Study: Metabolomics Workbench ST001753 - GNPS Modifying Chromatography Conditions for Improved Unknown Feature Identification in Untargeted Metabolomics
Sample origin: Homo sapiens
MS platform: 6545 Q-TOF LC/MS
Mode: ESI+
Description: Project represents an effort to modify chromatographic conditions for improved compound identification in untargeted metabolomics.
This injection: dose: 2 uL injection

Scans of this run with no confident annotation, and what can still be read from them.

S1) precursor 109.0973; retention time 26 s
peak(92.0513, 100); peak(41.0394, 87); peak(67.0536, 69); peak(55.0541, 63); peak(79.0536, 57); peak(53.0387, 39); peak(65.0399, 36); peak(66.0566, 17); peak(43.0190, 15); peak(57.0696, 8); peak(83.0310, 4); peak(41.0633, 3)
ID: Possibly a dimer of the ion at 55.0541. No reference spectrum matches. No formula scored well. Fragments with one fitting formula: 57.0696 C4H9+.

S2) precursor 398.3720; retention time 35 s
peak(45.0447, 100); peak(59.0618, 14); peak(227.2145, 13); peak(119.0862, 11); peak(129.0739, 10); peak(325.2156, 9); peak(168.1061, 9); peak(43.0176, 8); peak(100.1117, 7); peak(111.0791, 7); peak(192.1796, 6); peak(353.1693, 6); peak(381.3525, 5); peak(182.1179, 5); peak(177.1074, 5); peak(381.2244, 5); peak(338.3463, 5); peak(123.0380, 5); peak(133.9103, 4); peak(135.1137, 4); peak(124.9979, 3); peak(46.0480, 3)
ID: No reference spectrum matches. No formula scored well. Fragments with one fitting formula: 119.0862 C9H11+, 100.1117 C6H14N+, 43.0176 C2H3O+.

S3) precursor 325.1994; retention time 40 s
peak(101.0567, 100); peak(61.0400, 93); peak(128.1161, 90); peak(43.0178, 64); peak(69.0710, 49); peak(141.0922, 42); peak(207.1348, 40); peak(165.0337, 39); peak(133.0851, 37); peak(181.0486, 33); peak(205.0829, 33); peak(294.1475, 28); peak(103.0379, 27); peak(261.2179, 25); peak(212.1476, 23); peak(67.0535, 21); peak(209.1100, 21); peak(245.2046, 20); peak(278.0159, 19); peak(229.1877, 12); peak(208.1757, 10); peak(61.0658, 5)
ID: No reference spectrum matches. No formula scored well. Fragments with one fitting formula: 103.0379 C4H7O3+, 69.0710 C5H9+, 61.0658 C3H9O+, 43.0178 C2H3O+.

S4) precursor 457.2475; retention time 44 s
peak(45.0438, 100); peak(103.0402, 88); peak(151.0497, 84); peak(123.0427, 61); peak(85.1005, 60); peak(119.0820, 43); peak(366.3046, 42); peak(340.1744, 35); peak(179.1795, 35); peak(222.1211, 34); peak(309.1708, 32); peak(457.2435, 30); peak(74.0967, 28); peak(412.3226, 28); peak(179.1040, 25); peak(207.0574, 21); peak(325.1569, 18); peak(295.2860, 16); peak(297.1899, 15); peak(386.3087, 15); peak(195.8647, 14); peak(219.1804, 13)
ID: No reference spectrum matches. No formula scored well. Fragments with one fitting formula: 85.1005 C6H13+, 74.0967 C4H12N+.

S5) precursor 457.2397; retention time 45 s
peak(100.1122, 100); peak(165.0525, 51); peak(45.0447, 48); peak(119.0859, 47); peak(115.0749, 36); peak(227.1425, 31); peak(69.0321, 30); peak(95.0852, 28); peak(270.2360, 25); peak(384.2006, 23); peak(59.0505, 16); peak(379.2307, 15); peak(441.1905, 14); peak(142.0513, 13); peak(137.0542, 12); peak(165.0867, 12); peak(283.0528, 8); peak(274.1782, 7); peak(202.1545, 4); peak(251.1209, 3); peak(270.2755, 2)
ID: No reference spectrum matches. No formula scored well. Fragments with one fitting formula: 119.0859 C9H11+, 100.1122 C6H14N+, 95.0852 C7H11+.

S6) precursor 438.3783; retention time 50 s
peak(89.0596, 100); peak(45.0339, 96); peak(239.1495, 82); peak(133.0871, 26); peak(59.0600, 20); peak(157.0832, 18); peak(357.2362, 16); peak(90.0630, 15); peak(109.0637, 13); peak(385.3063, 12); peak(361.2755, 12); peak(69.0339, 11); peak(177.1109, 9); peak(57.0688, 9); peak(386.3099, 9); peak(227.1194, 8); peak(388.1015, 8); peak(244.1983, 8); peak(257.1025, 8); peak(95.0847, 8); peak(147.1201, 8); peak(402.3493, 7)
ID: Tentatively 2-[2-[2-[2-(2-tridecoxyethoxy)ethoxy]ethoxy]ethoxy]ethanol, CCCCCCCCCCCCCOCCOCCOCCOCCOCCO or a related isomer (C23H48O6, [M+NH4]+). A better scan would help confirm this. Confidence 0.51.
Peak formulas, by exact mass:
45.0339 = C2H5O+
57.0688 = C4H9+
69.0339 = C4H5O+
95.0847 = C7H11+
109.0637 = C7H9O+
239.1495 = C10H23O6+
Ranked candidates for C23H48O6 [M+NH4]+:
2-[2-[2-[2-(2-tridecoxyethoxy)ethoxy]ethoxy]ethoxy]ethanol, CCCCCCCCCCCCCOCCOCCOCCOCCOCCO: 25%
CCCCCCCCCCCC(C)OCCOCCOCCOCCOCCO (in silico): 4%
not listed: 71%

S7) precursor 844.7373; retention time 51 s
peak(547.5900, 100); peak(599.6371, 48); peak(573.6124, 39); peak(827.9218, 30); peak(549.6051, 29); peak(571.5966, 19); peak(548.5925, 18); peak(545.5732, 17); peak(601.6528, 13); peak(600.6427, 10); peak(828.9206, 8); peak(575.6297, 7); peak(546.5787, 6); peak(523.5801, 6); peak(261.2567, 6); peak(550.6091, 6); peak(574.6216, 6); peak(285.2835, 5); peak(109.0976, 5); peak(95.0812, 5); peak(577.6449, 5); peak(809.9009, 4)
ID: Best ion formula, uncertain: C53H98NO6+.

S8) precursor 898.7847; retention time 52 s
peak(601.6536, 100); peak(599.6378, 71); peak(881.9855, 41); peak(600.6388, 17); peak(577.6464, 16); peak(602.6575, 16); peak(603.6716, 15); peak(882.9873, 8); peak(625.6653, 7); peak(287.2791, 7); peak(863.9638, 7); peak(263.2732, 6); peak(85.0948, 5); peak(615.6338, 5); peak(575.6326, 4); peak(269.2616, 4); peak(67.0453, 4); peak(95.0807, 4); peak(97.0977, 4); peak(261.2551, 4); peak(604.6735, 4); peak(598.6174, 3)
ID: Best ion formula, uncertain: C57H102NO6+. The selected precursor is its M+2 isotope peak. Confidence 0.79.

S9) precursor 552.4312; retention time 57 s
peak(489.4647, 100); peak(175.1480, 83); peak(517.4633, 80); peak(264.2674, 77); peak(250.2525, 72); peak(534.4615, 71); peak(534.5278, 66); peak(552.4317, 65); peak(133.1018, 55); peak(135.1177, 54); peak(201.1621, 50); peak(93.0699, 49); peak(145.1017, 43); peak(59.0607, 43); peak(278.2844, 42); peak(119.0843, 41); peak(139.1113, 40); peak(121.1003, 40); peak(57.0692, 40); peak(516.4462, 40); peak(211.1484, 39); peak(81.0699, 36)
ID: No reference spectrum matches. No formula scored well. Fragments with one fitting formula: 145.1017 C11H13+, 135.1177 C10H15+, 133.1018 C10H13+, 93.0699 C7H9+, 81.0699 C6H9+, 59.0607 C2H7N2+, 57.0692 C4H9+.

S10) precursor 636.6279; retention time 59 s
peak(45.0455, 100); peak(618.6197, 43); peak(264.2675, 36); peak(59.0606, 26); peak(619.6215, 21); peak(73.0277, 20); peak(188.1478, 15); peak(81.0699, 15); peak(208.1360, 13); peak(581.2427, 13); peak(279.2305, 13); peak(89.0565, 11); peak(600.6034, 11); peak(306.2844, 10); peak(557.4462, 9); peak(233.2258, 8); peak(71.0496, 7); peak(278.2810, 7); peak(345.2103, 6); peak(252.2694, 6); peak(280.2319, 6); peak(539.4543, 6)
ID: Best ion formula, uncertain: C41H82NO3+. Much of the strong signal is not assigned to this ion.

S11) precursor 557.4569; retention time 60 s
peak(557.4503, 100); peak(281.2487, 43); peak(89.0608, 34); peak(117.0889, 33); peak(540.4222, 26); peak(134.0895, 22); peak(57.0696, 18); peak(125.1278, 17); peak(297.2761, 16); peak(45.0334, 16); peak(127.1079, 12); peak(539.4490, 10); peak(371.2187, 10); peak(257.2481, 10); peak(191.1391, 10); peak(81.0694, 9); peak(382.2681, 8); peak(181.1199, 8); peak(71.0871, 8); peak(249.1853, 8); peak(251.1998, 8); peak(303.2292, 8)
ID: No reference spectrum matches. No formula scored well. Fragments with one fitting formula: 81.0694 C6H9+, 57.0696 C4H9+, 45.0334 C2H5O+.

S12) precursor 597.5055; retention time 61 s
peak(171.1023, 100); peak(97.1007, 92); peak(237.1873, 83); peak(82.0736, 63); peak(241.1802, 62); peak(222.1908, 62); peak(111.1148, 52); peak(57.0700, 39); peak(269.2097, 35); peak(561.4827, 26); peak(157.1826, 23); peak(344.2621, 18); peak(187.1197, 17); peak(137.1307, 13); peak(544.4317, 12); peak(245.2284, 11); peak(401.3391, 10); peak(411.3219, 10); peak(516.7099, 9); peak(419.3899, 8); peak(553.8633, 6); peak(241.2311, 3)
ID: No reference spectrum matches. No formula scored well. Mass differences fit 2 H2O to 561.4827. Fragments with one fitting formula: 97.1007 C7H13+, 57.0700 C4H9+.

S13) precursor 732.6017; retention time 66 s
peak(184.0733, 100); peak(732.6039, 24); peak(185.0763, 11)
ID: Best ion formula, uncertain: C40H83N3O6P+. Confidence 0.82.
Peak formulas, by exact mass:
184.0733 = C5H15NO4P+
732.6039 = C40H83N3O6P+ precursor
Ranked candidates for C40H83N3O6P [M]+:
CCCCCCCCCCCCCCCC(=O)NCC(COP(=O)(O)OCC[N+](C)(C)C)NC(=O)CCCCCCCCCCCCCCC: 28%
not listed: 72%

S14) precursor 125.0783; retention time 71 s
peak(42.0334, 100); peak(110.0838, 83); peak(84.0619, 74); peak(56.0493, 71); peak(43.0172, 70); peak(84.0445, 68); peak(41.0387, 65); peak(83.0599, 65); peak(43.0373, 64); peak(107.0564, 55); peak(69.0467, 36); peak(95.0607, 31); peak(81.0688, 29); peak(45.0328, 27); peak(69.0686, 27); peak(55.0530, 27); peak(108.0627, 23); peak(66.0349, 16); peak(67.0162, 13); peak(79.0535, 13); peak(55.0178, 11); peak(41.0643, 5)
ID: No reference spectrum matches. No formula scored well. Fragments with one fitting formula: 56.0493 C3H6N+, 42.0334 C2H4N+.

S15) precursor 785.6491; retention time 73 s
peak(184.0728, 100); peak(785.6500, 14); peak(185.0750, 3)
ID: Likely the lipid SM 40:2;O2 (C45H89N2O6P, [M+H]+). Confidence 0.89.
Peak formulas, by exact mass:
184.0728 = C5H15NO4P+
785.6500 = C45H90N2O6P+ precursor

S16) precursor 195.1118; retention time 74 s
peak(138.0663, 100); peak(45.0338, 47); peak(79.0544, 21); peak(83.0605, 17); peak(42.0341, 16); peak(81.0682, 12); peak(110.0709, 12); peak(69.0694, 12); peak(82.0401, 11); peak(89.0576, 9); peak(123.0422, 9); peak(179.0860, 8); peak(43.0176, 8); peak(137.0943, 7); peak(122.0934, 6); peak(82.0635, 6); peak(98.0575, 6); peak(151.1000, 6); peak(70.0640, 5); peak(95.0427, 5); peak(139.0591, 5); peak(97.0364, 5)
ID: Best ion formula, uncertain: C10H15N2O2+. This spectrum alone may not be enough to confirm it. Confidence 0.59.
Peak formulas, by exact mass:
42.0341 = C2H4N+
43.0176 = C2H3O+
45.0338 = C2H5O+
69.0694 = C5H9+
70.0640 = C4H8N+
79.0544 = C6H7+
83.0605 = C4H7N2+
138.0663 = C8H10O2+•
Ranked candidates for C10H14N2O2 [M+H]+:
O=C1C2CCCN2C(=O)C2CCCN12: 34%
not listed: 66%

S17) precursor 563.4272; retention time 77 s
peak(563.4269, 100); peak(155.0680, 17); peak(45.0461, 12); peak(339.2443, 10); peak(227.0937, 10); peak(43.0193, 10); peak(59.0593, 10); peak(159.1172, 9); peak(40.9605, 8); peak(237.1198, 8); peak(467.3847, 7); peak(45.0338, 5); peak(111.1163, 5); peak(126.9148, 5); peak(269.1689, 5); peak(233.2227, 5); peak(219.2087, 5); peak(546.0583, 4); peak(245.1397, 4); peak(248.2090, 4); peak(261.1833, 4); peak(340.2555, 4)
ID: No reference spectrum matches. No formula scored well. Fragments with one fitting formula: 159.1172 C12H15+, 111.1163 C8H15+, 59.0593 C2H7N2+, 45.0338 C2H5O+.

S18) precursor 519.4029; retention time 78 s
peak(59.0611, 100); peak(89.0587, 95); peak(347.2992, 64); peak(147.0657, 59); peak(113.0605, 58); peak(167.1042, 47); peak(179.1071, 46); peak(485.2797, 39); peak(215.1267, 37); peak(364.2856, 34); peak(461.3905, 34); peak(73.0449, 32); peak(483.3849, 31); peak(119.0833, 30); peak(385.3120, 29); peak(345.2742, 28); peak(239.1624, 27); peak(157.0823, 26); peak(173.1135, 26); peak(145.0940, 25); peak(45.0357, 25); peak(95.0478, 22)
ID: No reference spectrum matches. No formula scored well. Fragments with one fitting formula: 113.0605 C6H9O2+, 89.0587 C4H9O2+, 59.0611 C2H7N2+. Possible markers: 89.0587 (polyethylene glycol unit).

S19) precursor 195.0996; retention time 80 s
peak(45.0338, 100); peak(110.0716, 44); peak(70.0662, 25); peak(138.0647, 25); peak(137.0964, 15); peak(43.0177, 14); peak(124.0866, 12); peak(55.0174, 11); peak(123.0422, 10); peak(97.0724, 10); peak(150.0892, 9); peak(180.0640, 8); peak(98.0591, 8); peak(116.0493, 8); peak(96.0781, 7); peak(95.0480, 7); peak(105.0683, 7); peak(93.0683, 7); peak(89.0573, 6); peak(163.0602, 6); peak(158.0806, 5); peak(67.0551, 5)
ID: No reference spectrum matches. No formula scored well. Fragments with one fitting formula: 70.0662 C4H8N+, 55.0174 C3H3O+, 45.0338 C2H5O+, 43.0177 C2H3O+. Possible markers: 70.0662 (proline immonium).

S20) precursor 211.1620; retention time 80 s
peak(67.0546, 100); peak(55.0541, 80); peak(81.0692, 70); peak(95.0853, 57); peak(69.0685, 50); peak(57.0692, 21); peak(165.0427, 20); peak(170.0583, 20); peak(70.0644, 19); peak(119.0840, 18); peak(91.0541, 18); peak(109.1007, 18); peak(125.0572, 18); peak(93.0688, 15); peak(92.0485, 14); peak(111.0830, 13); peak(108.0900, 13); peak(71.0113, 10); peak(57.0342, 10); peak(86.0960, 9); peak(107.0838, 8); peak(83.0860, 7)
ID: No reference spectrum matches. No formula scored well.

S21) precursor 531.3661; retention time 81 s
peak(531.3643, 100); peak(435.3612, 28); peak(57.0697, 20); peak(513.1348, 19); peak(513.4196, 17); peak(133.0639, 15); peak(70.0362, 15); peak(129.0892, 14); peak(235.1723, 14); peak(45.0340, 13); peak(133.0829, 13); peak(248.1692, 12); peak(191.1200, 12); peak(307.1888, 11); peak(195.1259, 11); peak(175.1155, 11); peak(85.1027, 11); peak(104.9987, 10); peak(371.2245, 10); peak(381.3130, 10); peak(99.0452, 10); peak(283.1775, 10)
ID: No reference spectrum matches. No formula scored well. Fragments with one fitting formula: 57.0697 C4H9+, 45.0340 C2H5O+.

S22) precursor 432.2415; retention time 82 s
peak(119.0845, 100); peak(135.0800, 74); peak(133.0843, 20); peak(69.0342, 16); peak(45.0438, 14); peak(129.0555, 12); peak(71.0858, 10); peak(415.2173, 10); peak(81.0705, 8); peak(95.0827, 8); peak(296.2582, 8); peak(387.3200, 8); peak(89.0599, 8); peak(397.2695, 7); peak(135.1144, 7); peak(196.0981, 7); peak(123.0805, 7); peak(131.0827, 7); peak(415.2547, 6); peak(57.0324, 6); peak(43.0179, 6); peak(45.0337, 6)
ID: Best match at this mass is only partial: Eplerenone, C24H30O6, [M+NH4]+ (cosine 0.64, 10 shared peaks). No formula scored well. Fragments with one fitting formula: 89.0599 C4H9O2+, 81.0705 C6H9+, 71.0858 C5H11+, 69.0342 C4H5O+, 57.0324 C3H5O+, 45.0337 C2H5O+, 43.0179 C2H3O+.
